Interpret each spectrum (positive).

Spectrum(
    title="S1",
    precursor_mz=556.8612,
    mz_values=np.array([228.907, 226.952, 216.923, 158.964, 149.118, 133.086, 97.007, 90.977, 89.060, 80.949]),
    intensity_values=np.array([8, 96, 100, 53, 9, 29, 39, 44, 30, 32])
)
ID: Likely inorganic or metal-containing ion. RT = 11.5 min CE 27.5.

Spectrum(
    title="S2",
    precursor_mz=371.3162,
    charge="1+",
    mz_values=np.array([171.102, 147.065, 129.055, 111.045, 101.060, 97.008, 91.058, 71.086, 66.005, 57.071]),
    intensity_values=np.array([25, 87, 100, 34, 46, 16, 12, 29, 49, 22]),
    assignment=["C9H15O3+", "C6H11O4+", "C6H9O3+", "C6H7O2+", "C5H9O2+", "", "", "C5H11+", "", "C4H9+"]
)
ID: [M+H]+ of C22H42O4; best candidate, uncertain: Di(2-ethylhexyl) adipate, CCCCC(CC)COC(=O)CCCCC(=O)OCC(CC)CCCC. Likely class: Fatty Acyls. RT = 11.5 min CE 27.5.
Possible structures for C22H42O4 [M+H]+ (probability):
Di(2-ethylhexyl) adipate, CCCCC(CC)COC(=O)CCCCC(=O)OCC(CC)CCCC, p=0.66
Dioctyl adipate, CCCCCCCCOC(=O)CCCCC(=O)OCCCCCCCC, p=0.08
something else, p=0.26

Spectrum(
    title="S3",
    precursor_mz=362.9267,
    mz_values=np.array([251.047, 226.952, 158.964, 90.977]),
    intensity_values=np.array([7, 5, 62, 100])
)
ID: Probably not a sample metabolite as such: salt cluster ion, C5H5O10Na6+. RT = 11.5 min CE 27.5.

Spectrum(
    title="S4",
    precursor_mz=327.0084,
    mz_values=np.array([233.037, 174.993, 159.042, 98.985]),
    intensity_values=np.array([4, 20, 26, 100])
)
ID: Tentative composition C9H19Cl3O4P+. RT = 11.5 min CE 27.5.

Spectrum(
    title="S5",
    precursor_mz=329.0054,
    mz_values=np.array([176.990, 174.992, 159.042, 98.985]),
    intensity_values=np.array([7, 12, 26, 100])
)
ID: Tentative composition C9H19Cl3O4P+. What was isolated is the M+2 isotope of that ion. RT = 11.5 min CE 27.5.

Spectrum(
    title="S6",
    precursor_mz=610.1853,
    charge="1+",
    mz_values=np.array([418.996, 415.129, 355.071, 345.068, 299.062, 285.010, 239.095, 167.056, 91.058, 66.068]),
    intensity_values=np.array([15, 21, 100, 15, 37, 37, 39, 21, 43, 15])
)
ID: Likely siloxane background ion. RT = 11.5 min CE 27.5.

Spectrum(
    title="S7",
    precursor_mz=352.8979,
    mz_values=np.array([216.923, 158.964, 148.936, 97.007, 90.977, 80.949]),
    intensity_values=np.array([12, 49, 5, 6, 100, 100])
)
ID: Likely inorganic or metal-containing ion. RT = 11.5 min CE 27.5.

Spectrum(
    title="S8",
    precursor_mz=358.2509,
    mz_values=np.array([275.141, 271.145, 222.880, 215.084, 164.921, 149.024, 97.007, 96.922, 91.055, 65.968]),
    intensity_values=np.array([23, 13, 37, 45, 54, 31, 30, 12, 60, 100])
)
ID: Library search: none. Formula: undetermined. Low-mass fragments fit 91.055 C7H7+. Possible markers: 91.055 (benzyl or tropylium). The spectrum may be mixed. RT = 11.5 min CE 27.5.

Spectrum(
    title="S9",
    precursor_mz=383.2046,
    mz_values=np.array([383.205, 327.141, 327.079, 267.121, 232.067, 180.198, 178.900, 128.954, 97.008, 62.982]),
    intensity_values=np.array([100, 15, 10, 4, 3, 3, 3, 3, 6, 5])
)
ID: Tentative composition C18H32NaO7+. RT = 11.5 min CE 27.5.

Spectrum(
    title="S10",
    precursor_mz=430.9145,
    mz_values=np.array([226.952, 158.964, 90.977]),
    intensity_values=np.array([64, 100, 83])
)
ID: Probably not a sample metabolite as such: salt cluster ion, C6H6O12Na7+. RT = 11.6 min CE 27.5.

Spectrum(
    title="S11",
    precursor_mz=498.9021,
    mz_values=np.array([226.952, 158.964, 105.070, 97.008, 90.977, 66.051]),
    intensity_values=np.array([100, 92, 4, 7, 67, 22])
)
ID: Probably not a sample metabolite as such: salt cluster ion, C7H3O10F6Na6+. RT = 11.6 min CE 27.5.

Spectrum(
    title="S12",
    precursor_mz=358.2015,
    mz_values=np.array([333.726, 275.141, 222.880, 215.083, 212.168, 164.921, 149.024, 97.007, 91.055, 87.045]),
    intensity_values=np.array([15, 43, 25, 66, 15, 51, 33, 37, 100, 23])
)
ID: Tentative composition C21H28NO4+. This spectrum alone may not be enough to confirm it. Some main peaks are unassigned, so the spectrum may be mixed. RT = 11.6 min CE 27.5.

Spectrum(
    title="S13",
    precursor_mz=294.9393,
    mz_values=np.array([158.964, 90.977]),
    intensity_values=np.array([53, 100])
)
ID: Likely inorganic or metal-containing ion. RT = 11.6 min CE 27.5.

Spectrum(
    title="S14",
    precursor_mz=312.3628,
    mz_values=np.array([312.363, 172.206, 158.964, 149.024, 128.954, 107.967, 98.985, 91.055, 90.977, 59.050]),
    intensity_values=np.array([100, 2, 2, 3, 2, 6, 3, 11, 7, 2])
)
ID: Tentative composition C21H46N+. This spectrum alone may not be enough to confirm it. RT = 11.6 min CE 27.5.

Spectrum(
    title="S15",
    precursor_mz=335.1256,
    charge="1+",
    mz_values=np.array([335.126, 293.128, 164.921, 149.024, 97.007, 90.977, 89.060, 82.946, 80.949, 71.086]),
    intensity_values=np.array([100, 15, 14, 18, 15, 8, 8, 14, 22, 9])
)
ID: Composition C19H20NaO4+; not identified further. This ion alone may not settle the call. RT = 11.6 min CE 27.5.

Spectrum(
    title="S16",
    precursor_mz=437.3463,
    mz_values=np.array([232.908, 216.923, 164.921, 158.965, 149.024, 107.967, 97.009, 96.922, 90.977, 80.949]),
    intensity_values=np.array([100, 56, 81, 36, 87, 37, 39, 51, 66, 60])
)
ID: Composition C26H46NO4+; not identified further. What was isolated is the M+1 isotope of that ion. RT = 11.6 min CE 27.5.

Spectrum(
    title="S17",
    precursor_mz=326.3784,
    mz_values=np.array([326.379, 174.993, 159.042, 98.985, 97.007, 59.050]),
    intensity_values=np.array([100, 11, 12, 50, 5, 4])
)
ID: Tentative composition C22H48N+. RT = 11.6 min CE 27.5.

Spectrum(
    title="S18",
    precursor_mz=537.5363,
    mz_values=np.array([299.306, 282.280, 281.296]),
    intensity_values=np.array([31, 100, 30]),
    assignment=["C18H39N2O+", "C18H36NO+", "C18H37N2+"]
)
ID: [M+H]+ of C34H68N2O2; probably N-[2-(hexadecanoylamino)ethyl]hexadecanamide, CCCCCCCCCCCCCCCC(=O)NCCNC(=O)CCCCCCCCCCCCCCC or a near isomer. Likely class: Fatty Acyls. RT = 11.6 min CE 27.5.
Possible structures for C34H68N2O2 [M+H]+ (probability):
N-[2-(hexadecanoylamino)ethyl]hexadecanamide, CCCCCCCCCCCCCCCC(=O)NCCNC(=O)CCCCCCCCCCCCCCC, p=0.73
2-hexyl-N-[2-(2-hexyldecanoylamino)ethyl]decanamide, CCCCCCCCC(CCCCCC)C(=O)NCCNC(=O)C(CCCCCC)CCCCCCCC, p=0.04
something else, p=0.23

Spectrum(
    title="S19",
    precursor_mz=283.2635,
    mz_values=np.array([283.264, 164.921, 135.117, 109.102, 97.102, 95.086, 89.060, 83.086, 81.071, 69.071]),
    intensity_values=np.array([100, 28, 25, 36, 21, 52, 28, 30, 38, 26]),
    assignment=["C18H35O2+ (precursor)", "", "C10H15+", "C8H13+", "C7H13+", "C7H11+", "", "C6H11+", "C6H9+", "C5H9+"]
)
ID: Ion C18H35O2+, likely [M+H]+ of C18H34O2; structure open. RT = 11.6 min CE 27.5.

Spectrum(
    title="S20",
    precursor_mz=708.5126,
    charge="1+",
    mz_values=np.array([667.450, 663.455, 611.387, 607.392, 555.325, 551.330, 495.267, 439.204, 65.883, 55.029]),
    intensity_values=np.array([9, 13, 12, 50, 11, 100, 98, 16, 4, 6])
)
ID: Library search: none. Formula: undetermined. Precursor loses C2H7N to 663.455. Low-mass fragments fit 55.029 C2H3N2+. RT = 11.6 min CE 27.5.

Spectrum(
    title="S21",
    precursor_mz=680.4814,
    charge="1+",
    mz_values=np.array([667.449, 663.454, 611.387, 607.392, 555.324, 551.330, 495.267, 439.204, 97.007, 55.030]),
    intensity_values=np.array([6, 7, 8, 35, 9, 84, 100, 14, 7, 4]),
    assignment=["", "", "", "C38H56O4P+ (C4H11N lost)", "", "C34H48O4P+", "C30H40O4P+", "", "", ""]
)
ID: [M+NH4]+ of C42H63O4P; best candidate, uncertain: Tris(2,4-di-tert-butylphenyl)phosphate, CC(C)(C)c1ccc(OP(=O)(Oc2ccc(C(C)(C)C)cc2C(C)(C)C)Oc2ccc(C(C)(C)C)cc2C(C)(C)C)c(C(C)(C)C)c1. Likely class: Organic phosphoric acids and derivatives. RT = 11.6 min CE 27.5.
Possible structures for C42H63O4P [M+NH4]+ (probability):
Tris(2,4-di-tert-butylphenyl)phosphate, CC(C)(C)c1ccc(OP(=O)(Oc2ccc(C(C)(C)C)cc2C(C)(C)C)Oc2ccc(C(C)(C)C)cc2C(C)(C)C)c(C(C)(C)C)c1, p=0.64
something else, p=0.36

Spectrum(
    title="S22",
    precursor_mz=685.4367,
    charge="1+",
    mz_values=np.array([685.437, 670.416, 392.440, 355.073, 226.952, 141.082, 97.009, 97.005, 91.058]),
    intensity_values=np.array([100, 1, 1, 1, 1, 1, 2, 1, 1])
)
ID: Composition C42H63NaO4P+; not identified further. This ion alone may not settle the call. RT = 11.6 min CE 27.5.

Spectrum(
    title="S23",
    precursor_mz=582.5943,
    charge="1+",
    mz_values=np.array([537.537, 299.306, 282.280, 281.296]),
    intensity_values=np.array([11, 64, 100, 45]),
    assignment=["C34H69N2O2+ (C2H7N lost)", "C18H39N2O+", "C18H36NO+", "C18H37N2+"]
)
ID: Tentatively N-[2-(hexadecanoylamino)ethyl]octadecanamide, CCCCCCCCCCCCCCCCCC(=O)NCCNC(=O)CCCCCCCCCCCCCCC or a related isomer (C36H72N2O2, [M+NH4]+). RT = 11.6 min CE 27.5.
Possible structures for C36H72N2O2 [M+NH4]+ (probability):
N-[2-(hexadecanoylamino)ethyl]octadecanamide, CCCCCCCCCCCCCCCCCC(=O)NCCNC(=O)CCCCCCCCCCCCCCC, p=0.65
something else, p=0.35

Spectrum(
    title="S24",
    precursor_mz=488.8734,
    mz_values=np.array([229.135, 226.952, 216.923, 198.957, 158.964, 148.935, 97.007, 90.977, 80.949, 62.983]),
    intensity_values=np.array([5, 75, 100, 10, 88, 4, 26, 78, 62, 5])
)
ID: Likely inorganic or metal-containing ion. RT = 11.6 min CE 27.5.

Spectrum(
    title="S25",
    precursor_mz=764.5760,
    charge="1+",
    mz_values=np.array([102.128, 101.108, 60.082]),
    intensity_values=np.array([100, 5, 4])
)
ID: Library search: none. Formula: undetermined. Low-mass fragments fit 102.128 C6H16N+, 101.108 C5H13N2+. RT = 11.6 min CE 27.5.

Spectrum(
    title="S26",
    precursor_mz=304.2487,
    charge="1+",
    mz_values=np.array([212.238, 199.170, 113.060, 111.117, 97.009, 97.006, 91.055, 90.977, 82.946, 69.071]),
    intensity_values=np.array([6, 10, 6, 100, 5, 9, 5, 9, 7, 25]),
    assignment=["C14H30N+ (C2H4O4 lost)", "C12H23O2+", "C6H9O2+", "C8H15+", "", "", "C7H7+", "", "", "C5H9+"]
)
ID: [M+NH4]+ of C16H30O4, probably 2,2,4-Trimethyl-1,3-pentadienol diisobutyrate, CC(C)C(=O)OCC(C)(C)C(OC(=O)C(C)C)C(C)C. Likely class: Carboxylic acids and derivatives. RT = 11.6 min CE 27.5.
Possible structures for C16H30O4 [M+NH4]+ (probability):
2,2,4-Trimethyl-1,3-pentadienol diisobutyrate, CC(C)C(=O)OCC(C)(C)C(OC(=O)C(C)C)C(C)C, p=0.87
(3-butanoyloxy-2,2,4-trimethylpentyl) butanoate, CCCC(=O)OCC(C)(C)C(OC(=O)CCC)C(C)C, p=0.04
something else, p=0.09

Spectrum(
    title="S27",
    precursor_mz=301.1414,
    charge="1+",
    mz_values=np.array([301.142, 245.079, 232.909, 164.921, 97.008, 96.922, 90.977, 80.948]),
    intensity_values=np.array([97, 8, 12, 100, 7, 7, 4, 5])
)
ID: Composition C16H22NaO4+; not identified further. This ion alone may not settle the call. RT = 11.6 min CE 27.5.

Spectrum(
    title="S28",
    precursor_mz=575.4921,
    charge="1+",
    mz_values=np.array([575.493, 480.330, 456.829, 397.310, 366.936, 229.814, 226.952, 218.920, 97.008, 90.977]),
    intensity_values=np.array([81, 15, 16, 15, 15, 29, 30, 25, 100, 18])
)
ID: Composition C34H68KN2O2+; not identified further. This ion alone may not settle the call. Some main peaks are unassigned, so the spectrum may be mixed. RT = 11.6 min CE 27.5.

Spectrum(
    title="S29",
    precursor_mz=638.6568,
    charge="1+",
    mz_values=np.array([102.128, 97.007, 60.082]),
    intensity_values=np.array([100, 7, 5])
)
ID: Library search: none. Tentative formulas, best first: C40H84N3O2+ 0.20. Low-mass fragments fit 102.128 C6H16N+. RT = 11.7 min CE 27.5.

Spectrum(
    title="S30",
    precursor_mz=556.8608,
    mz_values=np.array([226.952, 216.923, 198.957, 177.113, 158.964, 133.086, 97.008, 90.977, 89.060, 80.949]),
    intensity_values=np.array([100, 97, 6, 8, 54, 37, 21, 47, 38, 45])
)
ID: Likely inorganic or metal-containing ion. RT = 11.7 min CE 27.5.

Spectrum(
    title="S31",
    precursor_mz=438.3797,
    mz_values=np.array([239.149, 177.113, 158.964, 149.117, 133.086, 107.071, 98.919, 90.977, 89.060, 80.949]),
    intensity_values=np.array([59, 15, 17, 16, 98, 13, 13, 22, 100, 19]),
    assignment=["C10H23O6+", "", "", "C7H17O3+", "", "C4H11O3+", "", "", "", ""]
)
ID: Ion C23H52NO6+, likely [M+NH4]+ of C23H48O6; structure open. Likely class: Organooxygen compounds. RT = 11.7 min CE 27.5.
Possible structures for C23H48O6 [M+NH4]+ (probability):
2-[2-[2-[2-(2-tridecoxyethoxy)ethoxy]ethoxy]ethoxy]ethanol, CCCCCCCCCCCCCOCCOCCOCCOCCOCCO, p=0.30
CCCCCCCCCCCC(C)OCCOCCOCCOCCOCCO (in silico), p=0.07
something else, p=0.63

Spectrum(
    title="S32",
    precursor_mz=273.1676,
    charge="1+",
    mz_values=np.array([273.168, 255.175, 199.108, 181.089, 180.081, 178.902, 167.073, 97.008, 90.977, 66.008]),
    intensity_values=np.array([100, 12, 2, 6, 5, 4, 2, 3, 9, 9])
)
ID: Composition C12H26NaO5+; not identified further. This ion alone may not settle the call. RT = 11.7 min CE 27.5.

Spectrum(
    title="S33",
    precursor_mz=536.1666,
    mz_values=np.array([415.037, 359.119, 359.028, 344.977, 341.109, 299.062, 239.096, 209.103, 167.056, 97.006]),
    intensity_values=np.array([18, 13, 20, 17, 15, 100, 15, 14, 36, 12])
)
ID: Likely siloxane background ion. RT = 11.7 min CE 27.5.

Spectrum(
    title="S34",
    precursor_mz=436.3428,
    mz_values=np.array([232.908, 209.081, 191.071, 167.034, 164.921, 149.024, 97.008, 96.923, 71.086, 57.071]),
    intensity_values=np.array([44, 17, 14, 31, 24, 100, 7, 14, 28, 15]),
    assignment=["", "C11H13O4+", "C11H11O3+", "C8H7O4+", "", "C8H5O3+", "", "", "C5H11+", "C4H9+"]
)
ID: Tentatively Diisononyl phthalate, CC(C)CCCCCCOC(=O)c1ccccc1C(=O)OCCCCCCC(C)C or a related isomer (C26H42O4, [M+NH4]+). Likely class: Benzene and substituted derivatives. RT = 11.7 min CE 27.5.
Possible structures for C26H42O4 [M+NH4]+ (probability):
Diisononyl phthalate, CC(C)CCCCCCOC(=O)c1ccccc1C(=O)OCCCCCCC(C)C, p=0.27
3-O-pentadecyl 1-O-propyl benzene-1,3-dicarboxylate, CCCCCCCCCCCCCCCOC(=O)c1cccc(C(=O)OCCC)c1, p=0.03
Dinonyl phthalate, CCCCCCCCCOC(=O)c1ccccc1C(=O)OCCCCCCCCC, p=0.03
Octyl decyl phthalate, CCCCCCCCCCOC(=O)c1ccccc1C(=O)OCCCCCCCC, p=0.03
something else, p=0.64

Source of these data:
Sample origin: Homo sapiens
Acquired on: Thermo Q Exactive Orbitrap
Extract: hexane phase
Strain: TERT-hWA
Treatment: adipogenic differentiation cocktail
Method: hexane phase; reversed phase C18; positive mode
Time: day 12
Material: Adipocyte spheroids
Study: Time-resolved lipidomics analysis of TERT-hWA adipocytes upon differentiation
